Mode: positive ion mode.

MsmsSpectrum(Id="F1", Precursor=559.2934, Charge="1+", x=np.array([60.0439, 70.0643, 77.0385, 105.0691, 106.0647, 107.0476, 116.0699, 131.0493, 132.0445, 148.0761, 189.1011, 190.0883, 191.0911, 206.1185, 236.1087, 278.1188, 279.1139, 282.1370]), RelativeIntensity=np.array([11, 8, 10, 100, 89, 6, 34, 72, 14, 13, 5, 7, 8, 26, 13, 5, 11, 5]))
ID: Ion C32H39N4O5+, likely [M+H]+ of C32H38N4O5; structure open. Confidence 0.71. Elutes at 4.4 min.
Candidates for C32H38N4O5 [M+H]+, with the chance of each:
- CC(C)C(NC(=O)CC(NC(=O)CC(NC(=O)CC(N)c1ccccc1)c1ccccc1)c1ccccc1)C(=O)O (in silico) (0.11)
- other (0.89)

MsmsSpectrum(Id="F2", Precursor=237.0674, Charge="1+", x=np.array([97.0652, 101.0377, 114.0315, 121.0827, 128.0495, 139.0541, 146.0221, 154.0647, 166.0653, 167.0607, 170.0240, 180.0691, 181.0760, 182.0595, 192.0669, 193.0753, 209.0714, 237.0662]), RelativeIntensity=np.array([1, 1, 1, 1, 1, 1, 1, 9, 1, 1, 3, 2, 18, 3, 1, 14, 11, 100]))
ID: Neutral losses: CO to 209.0714, CO2 to 193.0753. Ion C14H9N2O2+, likely [M+H]+ of C14H8N2O2; structure open. Confidence 0.88. Elutes at 4.4 min.
Candidates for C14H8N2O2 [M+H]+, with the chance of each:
- O=c1oc2ccncc2c2c1[nH]c1ccccc12 (0.17)
- O=c1oc2c(nc3ccccn32)c2ccccc12 (0.04)
- Quinolactacide, O=C1c2c([nH]c3ccccc3c2=O)-c2cccn21 (0.04)
- other (0.75)

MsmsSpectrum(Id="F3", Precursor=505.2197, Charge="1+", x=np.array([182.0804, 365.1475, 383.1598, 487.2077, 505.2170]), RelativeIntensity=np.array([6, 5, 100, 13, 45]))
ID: Formula: undetermined. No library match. Elutes at 4.4 min.

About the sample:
Listed for the study as a whole: Aspergillus parvulus, Aspergillus christenseniae, Talaromyces islandicus, Penicillium cf. griseofulvum
MS platform: 6545 Q-TOF LC/MS
Project: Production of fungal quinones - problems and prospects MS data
